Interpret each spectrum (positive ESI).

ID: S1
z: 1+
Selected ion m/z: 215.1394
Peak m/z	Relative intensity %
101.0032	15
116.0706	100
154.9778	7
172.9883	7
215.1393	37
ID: Best ion formula, uncertain: C10H19N2O3+. This spectrum alone may not be enough to confirm it. (p = 0.74). It comes off at 28 s.

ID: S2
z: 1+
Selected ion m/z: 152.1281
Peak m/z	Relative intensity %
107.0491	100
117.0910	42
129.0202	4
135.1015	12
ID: Neutral losses: NH3 to 135.1015, H2O + NH3 to 117.0910. Main product ions: 135.1015 C6H15O3+, 117.0910 C6H13O2+. C6H18NO3+; most likely C6H14O3 as [M+NH4]+. No structure assigned. Some main peaks are unassigned, so the spectrum may be mixed. It comes off at 34 s.

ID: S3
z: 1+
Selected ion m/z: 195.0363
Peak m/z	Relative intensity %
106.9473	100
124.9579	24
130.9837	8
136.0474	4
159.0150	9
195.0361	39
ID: Reads as inorganic or metal-containing ion. (p = 0.80). It comes off at 95 s.

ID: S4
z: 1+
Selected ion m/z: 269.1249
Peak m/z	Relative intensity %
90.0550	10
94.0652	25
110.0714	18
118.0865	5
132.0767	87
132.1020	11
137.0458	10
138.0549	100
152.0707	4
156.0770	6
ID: Main product ions: 138.0549 C7H8NO2+, 132.0767 C4H10N3O2+, 110.0714 C5H8N3+, 94.0652 C6H8N+. Best ion formula, uncertain: C11H17N4O4+. (p = 0.73). It comes off at 26 s.

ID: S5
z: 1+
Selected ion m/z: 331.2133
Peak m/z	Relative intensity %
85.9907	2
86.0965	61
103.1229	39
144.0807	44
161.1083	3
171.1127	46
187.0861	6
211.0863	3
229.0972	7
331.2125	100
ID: Small ions: 144.0807 C10H10N+, 103.1229 C5H15N2+, 86.0965 C5H12N+. Commonly read as 86.0965 (leucine or isoleucine immonium), though other structures fit. Ranked ion formulas (unconfirmed): C18H27N4O2+ (score 0.56, explains 76%). If right, neutral C18H26N4O2, [M+H]+. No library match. It comes off at 154 s.

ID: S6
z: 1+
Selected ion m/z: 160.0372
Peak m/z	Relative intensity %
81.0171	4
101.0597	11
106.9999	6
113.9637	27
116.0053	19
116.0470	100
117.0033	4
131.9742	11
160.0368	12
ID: Neutral losses: CO2 to 116.0470. No formula scored well. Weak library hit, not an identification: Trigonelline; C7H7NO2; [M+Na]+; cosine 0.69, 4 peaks. It comes off at 34 s.

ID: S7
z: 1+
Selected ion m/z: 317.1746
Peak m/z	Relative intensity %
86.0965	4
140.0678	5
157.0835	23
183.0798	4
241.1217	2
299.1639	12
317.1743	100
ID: Neutral losses: H2O to 299.1639. Small ions: 86.0965 C5H12N+. Commonly read as 86.0965 (leucine or isoleucine immonium), though other structures fit. No formula scored well. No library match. It comes off at 36 s.

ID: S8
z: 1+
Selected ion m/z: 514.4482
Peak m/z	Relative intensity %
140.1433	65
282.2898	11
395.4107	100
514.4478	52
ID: Small ions: 140.1433 C9H18N+. Ranked ion formulas (unconfirmed): C30H60NO5+ (score 0.52, explains 74%). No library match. It comes off at 140 s.

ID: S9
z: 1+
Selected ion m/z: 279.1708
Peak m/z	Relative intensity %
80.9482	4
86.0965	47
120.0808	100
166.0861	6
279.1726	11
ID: Tentatively H-Phe-Leu-OH, CC(C)CC(NC(=O)C(N)Cc1ccccc1)C(=O)O or a related isomer (C15H22N2O3, [M+H]+). Class: Carboxylic acids and derivatives. (p = 0.54). It comes off at 153 s.

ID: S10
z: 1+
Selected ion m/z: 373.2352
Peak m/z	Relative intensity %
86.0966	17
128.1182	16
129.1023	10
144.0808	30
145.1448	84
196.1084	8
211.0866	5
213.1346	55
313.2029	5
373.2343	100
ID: Small ions: 145.1448 C6H17N4+, 144.0808 C10H10N+, 86.0966 C5H12N+. Commonly read as 86.0966 (leucine or isoleucine immonium), though other structures fit. Ranked ion formulas (unconfirmed): C19H29N6O2+ (score 0.41, explains 94%). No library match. It comes off at 165 s.

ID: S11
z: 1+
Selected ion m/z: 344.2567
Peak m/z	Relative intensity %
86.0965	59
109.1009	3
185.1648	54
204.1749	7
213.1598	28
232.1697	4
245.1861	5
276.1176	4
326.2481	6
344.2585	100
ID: Small ions: 86.0965 C5H12N+. Commonly read as 86.0965 (leucine or isoleucine immonium), though other structures fit. Ranked ion formulas (unconfirmed): C17H34N3O4+ (score 0.46, explains 90%). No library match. It comes off at 158 s.

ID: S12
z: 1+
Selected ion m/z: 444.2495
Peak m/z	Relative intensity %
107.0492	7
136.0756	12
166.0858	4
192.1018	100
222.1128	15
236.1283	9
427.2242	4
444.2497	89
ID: Ranked ion formulas (unconfirmed): C24H34N3O5+ (score 0.75, explains 91%). If right, neutral C24H33N3O5, [M+H]+. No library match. It comes off at 147 s.

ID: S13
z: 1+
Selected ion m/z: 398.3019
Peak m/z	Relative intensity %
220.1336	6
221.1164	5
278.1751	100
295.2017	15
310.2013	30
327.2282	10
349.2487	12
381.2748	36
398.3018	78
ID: Neutral losses: NH3 to 381.2748. Fragment formulas: 381.2748 C21H37N2O4+, 349.2487 C20H33N2O3+, 310.2013 C17H28NO4+, 295.2017 C16H27N2O3+. Best ion formula, uncertain: C21H40N3O4+. (p = 0.60). It comes off at 152 s.

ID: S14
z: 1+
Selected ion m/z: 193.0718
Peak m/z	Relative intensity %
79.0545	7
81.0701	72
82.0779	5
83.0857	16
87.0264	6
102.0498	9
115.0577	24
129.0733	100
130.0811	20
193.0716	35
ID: Peaks explained: 129.0733 C7H13S+, 81.0701 C6H9+. Best ion formula, uncertain: C8H17OS2+. (p = 0.73). It comes off at 166 s.

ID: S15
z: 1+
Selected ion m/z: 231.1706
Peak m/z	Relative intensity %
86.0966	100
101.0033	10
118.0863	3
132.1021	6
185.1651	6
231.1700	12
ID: Assigned ions: 185.1651 C10H21N2O+, 132.1021 C6H14NO2+, 86.0966 C5H12N+. Tentatively H-Ile-Val-OH, CCC(C)C(N)C(=O)NC(C(=O)O)C(C)C or a related isomer (C11H22N2O3, [M+H]+). Class: Carboxylic acids and derivatives. (p = 0.51). It comes off at 51 s.
Structure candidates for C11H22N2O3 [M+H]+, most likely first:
  H-Ile-Val-OH, CCC(C)C(N)C(=O)NC(C(=O)O)C(C)C (0.51)
  Leucylvaline, CC(C)CC(N)C(=O)NC(C(=O)O)C(C)C (0.06)
  not listed (0.43)

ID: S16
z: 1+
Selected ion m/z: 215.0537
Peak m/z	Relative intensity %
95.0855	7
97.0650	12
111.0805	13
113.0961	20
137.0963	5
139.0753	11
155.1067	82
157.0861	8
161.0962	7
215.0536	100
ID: Best ion formula, uncertain: C8H16NaOS2+. This ion alone may not settle the call. It comes off at 166 s.

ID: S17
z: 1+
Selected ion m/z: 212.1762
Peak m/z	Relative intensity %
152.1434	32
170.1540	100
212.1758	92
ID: Fragment formulas: 170.1540 C10H20NO+, 152.1434 C10H18N+. C11H22N3O+; most likely C11H21N3O as [M+H]+. No structure assigned. (p = 0.82). It comes off at 172 s.

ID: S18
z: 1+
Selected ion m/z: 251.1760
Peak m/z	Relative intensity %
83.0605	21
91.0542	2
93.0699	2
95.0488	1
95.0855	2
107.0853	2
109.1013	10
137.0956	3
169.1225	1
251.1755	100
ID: Assigned ions: 137.0956 C9H13O+, 109.1013 C8H13+, 95.0855 C7H11+, 83.0605 C4H7N2+. Best ion formula, uncertain: C14H23N2O2+. (p = 0.88). It comes off at 175 s.
Structure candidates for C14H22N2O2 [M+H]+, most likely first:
  CC1CC(C)CC(O)(Cc2nc(C3CC3)no2)C1 (0.34)
  Ornilactam A, CC(C)CC=CC=CC(=O)NC1CCCNC1=O (0.13)
  not listed (0.53)

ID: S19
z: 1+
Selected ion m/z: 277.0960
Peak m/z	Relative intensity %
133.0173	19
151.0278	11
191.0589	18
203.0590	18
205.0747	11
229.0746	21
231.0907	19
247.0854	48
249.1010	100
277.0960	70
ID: Reads as calcium adduct ion (CaC10H21O6+). (p = 0.95). It comes off at 130 s.

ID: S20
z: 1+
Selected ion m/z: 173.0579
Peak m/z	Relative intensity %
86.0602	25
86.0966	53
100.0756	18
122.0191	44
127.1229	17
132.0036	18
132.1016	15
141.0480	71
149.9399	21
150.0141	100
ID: No formula scored well. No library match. It comes off at 38 s.

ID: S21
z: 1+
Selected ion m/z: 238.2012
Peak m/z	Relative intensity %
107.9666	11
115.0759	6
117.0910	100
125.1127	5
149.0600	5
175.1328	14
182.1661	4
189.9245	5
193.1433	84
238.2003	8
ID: Neutral losses: C2H7N to 193.1433. Best ion formula, uncertain: C11H28NO4+. Class: Organooxygen compounds. (p = 0.67). It comes off at 128 s.
Structure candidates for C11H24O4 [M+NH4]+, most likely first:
  1-[1-(1-ethoxypropan-2-yloxy)propan-2-yloxy]propan-2-ol, CCOCC(C)OCC(C)OCC(C)O (0.13)
  3-[3-(3-ethoxypropoxy)propoxy]propan-1-ol, CCOCCCOCCCOCCCO (0.05)
  not listed (0.82)

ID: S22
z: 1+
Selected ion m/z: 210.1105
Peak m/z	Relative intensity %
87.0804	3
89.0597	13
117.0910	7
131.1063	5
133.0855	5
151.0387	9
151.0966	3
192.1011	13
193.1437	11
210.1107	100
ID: The ion is C9H17NNaO3+. This ion alone may not settle the call. It comes off at 147 s.

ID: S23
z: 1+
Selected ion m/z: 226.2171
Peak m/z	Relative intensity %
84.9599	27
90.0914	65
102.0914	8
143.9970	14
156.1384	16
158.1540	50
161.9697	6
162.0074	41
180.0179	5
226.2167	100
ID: Neutral losses: C5H8 to 158.1540. Best ion formula, uncertain: C14H28NO+. This spectrum alone may not be enough to confirm it. (p = 0.77). It comes off at 164 s.

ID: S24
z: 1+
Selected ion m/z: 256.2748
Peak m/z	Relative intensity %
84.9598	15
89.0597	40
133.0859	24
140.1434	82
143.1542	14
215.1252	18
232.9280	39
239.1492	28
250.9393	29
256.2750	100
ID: Small ions: 143.1542 C8H19N2+, 140.1434 C9H18N+. No formula scored well. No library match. It comes off at 124 s.

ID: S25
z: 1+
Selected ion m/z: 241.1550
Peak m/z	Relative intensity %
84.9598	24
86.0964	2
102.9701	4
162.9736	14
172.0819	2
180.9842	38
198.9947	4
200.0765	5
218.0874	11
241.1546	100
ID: Best ion formula, uncertain: C12H21N2O3+. This spectrum alone may not be enough to confirm it. It comes off at 28 s.

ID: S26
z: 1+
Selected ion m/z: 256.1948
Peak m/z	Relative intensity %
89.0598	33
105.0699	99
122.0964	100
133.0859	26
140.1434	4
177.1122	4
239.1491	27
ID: No formula scored well. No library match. It comes off at 45 s.

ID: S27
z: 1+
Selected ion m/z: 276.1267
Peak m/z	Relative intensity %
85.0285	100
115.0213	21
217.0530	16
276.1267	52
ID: Neutral losses: C3H9N to 217.0530. Assigned ions: 217.0530 C9H13O4S+, 115.0213 C5H7OS+, 85.0285 C4H5O2+. Best ion formula, uncertain: C12H22NO4S+. (p = 0.88). It comes off at 50 s.

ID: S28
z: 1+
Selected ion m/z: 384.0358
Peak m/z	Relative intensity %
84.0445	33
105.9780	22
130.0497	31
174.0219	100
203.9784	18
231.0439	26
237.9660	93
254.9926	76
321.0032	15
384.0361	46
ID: Neutral losses: C5H7NO3 to 254.9926. Best ion formula, uncertain: C11H18N3O6S3+. (p = 0.69). It comes off at 89 s.
Structure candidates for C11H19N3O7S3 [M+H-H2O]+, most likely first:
  NC(CCC(=O)NC(CSSSCC(N)C(=O)O)C(=O)O)C(=O)O (in silico) (0.09)
  NC(CSSSCC(N)C(=O)NC(CCC(=O)O)C(=O)O)C(=O)O (in silico) (0.08)
  not listed (0.83)

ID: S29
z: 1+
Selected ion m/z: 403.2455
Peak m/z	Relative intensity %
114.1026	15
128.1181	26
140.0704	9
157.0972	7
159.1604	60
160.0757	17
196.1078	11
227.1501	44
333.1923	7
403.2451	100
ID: C20H31N6O3+; most likely C20H30N6O3 as [M+H]+. No structure assigned. Class: Indoles and derivatives. (p = 0.74). It comes off at 136 s.

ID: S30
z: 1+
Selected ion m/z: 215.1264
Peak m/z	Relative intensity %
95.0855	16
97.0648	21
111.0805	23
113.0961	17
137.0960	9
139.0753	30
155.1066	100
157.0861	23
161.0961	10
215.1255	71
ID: Small ions: 95.0855 C7H11+. No formula scored well. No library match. It comes off at 160 s.

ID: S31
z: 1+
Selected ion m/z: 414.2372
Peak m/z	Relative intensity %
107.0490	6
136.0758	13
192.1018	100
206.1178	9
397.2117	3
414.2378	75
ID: Ranked ion formulas (unconfirmed): C23H32N3O4+ (score 0.36, explains 92%). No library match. It comes off at 138 s.

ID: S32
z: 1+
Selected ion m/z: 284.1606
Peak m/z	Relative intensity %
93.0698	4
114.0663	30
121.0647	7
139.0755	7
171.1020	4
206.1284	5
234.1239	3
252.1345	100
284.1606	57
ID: Neutral losses: CH4O to 252.1345. C13H22N3O4+; most likely C13H21N3O4 as [M+H]+. No structure assigned. (p = 0.86). It comes off at 91 s.

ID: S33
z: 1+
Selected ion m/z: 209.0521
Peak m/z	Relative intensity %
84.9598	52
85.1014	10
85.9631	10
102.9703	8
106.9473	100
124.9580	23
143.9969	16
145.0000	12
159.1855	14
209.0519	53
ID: No formula scored well. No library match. It comes off at 153 s.

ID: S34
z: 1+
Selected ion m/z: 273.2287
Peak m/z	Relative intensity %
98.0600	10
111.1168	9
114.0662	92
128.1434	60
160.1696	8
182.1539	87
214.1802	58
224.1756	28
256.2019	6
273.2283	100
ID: C13H29N4O2+; most likely C13H28N4O2 as [M+H]+. No structure assigned. (p = 0.78). It comes off at 180 s.

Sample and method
Source: Tunicata
MS platform: 6545 Q-TOF LC/MS
Preparation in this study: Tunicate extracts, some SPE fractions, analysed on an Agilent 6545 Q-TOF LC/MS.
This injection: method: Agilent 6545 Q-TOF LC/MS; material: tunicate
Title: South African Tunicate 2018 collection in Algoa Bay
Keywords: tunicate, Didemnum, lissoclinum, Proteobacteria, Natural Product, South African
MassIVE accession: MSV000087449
